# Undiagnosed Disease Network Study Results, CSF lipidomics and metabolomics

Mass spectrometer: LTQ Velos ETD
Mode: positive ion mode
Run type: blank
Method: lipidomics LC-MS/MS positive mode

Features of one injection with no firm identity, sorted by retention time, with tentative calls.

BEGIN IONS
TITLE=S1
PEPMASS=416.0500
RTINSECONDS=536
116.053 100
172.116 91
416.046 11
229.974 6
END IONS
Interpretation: Tentative formulas, best first: C12H18NO13S+ (score 0.09, explains 84%).

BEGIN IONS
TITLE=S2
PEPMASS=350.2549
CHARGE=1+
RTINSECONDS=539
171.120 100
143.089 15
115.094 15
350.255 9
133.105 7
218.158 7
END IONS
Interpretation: Tentative formulas, best first: C18H40NOS2+ (score 0.10, explains 82%).

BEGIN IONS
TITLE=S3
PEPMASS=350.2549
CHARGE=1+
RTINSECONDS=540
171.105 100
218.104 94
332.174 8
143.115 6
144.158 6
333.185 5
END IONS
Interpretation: Unassigned.

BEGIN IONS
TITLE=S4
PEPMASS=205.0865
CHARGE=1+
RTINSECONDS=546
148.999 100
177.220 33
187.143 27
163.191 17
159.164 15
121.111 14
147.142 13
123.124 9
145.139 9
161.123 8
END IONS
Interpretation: Ion formula probably C12H13O3+. A better scan would help confirm this. Some main peaks are unassigned, so the spectrum may be mixed.

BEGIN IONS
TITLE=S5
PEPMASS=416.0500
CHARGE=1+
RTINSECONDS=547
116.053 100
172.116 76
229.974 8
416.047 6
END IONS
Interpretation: Tentative formulas, best first: C12H18NO13S+ (score 0.10, explains 87%).

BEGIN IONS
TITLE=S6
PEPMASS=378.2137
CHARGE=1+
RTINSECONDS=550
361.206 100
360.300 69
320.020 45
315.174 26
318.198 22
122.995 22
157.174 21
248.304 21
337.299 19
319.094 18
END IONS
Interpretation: No confident match or formula.

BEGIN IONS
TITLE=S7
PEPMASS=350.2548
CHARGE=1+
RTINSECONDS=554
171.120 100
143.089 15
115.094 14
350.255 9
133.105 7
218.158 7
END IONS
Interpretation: Tentative formulas, best first: C18H40NOS2+ (score 0.13, explains 82%).

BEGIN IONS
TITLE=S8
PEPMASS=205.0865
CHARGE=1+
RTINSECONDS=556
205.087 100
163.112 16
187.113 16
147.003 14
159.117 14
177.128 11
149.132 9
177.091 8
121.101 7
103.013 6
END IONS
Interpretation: Ion formula probably C12H13O3+. A better scan would help confirm this.

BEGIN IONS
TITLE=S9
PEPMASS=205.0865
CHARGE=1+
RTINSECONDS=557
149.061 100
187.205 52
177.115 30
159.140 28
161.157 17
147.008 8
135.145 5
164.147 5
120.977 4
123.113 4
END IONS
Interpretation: Ion formula probably C12H13O3+. A better scan would help confirm this. Some main peaks are unassigned, so the spectrum may be mixed.

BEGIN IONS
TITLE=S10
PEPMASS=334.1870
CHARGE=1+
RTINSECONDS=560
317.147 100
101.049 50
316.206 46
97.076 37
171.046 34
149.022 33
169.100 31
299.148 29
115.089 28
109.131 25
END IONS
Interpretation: Precursor loses H2O + NH3 to 299.148.

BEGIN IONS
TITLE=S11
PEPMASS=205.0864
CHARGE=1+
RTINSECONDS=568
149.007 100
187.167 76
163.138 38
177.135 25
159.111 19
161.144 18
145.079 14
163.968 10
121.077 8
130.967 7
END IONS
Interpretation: Ion formula probably C12H13O3+. A better scan would help confirm this. Some main peaks are unassigned, so the spectrum may be mixed.

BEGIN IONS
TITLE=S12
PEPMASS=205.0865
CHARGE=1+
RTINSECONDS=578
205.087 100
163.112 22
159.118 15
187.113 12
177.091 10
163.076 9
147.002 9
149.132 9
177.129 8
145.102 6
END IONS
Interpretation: Ion formula probably C12H13O3+. A better scan would help confirm this.

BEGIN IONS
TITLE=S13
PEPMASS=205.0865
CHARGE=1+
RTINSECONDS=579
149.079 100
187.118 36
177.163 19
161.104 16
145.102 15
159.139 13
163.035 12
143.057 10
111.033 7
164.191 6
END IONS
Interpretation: Ion formula probably C12H13O3+. A better scan would help confirm this. Some main peaks are unassigned, so the spectrum may be mixed.

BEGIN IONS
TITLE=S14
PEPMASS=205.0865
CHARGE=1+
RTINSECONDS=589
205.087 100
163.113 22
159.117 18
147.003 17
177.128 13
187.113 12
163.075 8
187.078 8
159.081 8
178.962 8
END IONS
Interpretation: Ion formula probably C12H13O3+. A better scan would help confirm this.

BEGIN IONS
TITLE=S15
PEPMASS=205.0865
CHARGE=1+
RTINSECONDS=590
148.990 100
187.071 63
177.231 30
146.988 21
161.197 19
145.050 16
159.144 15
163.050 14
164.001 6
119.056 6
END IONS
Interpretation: Ion formula probably C12H13O3+. A better scan would help confirm this. Some main peaks are unassigned, so the spectrum may be mixed.

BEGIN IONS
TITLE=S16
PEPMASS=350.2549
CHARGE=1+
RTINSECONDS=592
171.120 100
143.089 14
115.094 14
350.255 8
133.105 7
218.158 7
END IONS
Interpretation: Tentative formulas, best first: C18H40NOS2+ (score 0.11, explains 79%).

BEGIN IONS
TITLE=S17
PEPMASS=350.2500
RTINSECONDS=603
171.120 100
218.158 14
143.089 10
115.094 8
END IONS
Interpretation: Tentative formulas, best first: C21H36NOS+ (score 0.63, explains 84%). The first would be C21H35NOS as [M+H]+. Under C21H36NOS+: fragment formulas: 218.158 C11H24NOS+, 171.120 C10H19S+, 143.089 C8H15S+.

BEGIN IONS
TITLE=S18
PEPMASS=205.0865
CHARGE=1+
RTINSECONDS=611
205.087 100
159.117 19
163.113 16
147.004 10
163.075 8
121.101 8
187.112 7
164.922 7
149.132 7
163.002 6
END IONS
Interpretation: Ion formula probably C12H13O3+. A better scan would help confirm this.

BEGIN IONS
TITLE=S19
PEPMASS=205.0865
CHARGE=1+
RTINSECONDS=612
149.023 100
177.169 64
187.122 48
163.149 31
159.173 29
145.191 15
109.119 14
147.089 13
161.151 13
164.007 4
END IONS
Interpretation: Ion formula probably C12H13O3+. A better scan would help confirm this. Some main peaks are unassigned, so the spectrum may be mixed.

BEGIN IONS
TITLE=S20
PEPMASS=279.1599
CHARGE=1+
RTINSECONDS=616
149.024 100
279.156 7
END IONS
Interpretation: Tentatively Dibutyl phthalate, CCCCOC(=O)c1ccccc1C(=O)OCCCC or a related isomer (C16H22O4, [M+H]+). Likely class: Benzene and substituted derivatives.
Ranked candidates for C16H22O4 [M+H]+: Dibutyl phthalate, CCCCOC(=O)c1ccccc1C(=O)OCCCC: 52%; Diisobutyl phthalate, CC(C)COC(=O)c1ccccc1C(=O)OCC(C)C: 7%; MEHP, CCCCC(CC)COC(=O)c1ccccc1C(=O)O: 5%; none of these: 36%
Assigned peaks: 149.024: C8H5O3+; 279.156: precursor

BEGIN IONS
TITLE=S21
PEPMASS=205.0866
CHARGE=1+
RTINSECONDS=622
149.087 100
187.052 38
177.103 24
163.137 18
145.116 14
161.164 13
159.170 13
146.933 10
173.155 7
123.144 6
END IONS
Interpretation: Ion formula probably C12H13O3+. A better scan would help confirm this. Some main peaks are unassigned, so the spectrum may be mixed.

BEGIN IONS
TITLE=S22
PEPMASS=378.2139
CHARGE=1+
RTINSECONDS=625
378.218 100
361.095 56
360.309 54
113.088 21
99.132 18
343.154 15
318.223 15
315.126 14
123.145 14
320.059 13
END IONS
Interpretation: Not annotated.

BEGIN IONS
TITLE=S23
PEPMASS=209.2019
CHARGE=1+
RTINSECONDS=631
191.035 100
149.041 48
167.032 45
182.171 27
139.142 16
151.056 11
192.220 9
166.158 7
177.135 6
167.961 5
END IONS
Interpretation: Likely siloxane background ion. A better scan would help confirm this.

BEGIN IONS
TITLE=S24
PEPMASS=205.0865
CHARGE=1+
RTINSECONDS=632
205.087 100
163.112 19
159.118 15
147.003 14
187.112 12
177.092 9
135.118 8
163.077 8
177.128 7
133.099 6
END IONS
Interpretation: Ion formula probably C12H13O3+. A better scan would help confirm this.

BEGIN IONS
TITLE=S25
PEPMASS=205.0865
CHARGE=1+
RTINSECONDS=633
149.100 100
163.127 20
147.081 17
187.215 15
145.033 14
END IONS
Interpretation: Ion formula probably C12H13O3+. A better scan would help confirm this. Some main peaks are unassigned, so the spectrum may be mixed.

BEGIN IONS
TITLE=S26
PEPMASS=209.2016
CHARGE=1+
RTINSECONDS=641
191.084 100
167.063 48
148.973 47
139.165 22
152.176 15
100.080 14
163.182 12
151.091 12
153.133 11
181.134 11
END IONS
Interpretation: Likely siloxane background ion. A better scan would help confirm this.

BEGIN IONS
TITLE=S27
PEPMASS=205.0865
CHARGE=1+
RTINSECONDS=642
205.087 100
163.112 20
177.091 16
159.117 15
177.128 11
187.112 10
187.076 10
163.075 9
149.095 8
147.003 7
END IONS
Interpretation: Ion formula probably C12H13O3+. A better scan would help confirm this.

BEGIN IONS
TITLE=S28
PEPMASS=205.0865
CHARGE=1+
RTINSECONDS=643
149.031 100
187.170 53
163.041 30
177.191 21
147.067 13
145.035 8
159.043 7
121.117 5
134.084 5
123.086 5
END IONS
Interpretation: Ion formula probably C12H13O3+. A better scan would help confirm this. Some main peaks are unassigned, so the spectrum may be mixed.

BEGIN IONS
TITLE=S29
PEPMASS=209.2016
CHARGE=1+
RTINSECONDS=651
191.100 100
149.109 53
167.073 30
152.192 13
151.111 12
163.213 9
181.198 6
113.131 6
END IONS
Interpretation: Likely siloxane background ion. A better scan would help confirm this.

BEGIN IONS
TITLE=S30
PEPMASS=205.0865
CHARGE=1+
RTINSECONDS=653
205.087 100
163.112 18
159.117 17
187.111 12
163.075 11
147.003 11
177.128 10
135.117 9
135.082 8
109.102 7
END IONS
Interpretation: Ion formula probably C12H13O3+. A better scan would help confirm this.

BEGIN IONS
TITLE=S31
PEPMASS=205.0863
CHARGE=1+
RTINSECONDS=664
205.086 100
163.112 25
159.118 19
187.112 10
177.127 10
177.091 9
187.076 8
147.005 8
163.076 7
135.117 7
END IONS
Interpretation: Ion formula probably C12H13O3+. A better scan would help confirm this.

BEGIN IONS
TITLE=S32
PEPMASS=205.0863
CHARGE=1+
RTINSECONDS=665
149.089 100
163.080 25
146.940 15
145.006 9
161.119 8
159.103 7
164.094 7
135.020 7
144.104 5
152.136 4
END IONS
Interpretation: Ion formula probably C12H13O3+. A better scan would help confirm this. Some main peaks are unassigned, so the spectrum may be mixed.

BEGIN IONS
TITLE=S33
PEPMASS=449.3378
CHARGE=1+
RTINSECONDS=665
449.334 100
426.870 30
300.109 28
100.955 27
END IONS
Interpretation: Ion formula probably C26H45N2O4+. A better scan would help confirm this.

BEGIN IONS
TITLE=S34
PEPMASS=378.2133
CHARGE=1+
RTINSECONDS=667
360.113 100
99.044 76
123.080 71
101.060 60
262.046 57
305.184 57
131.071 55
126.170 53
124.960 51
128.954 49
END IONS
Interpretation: Ion formula probably C17H32NO8+. This spectrum alone may not be enough to confirm it.
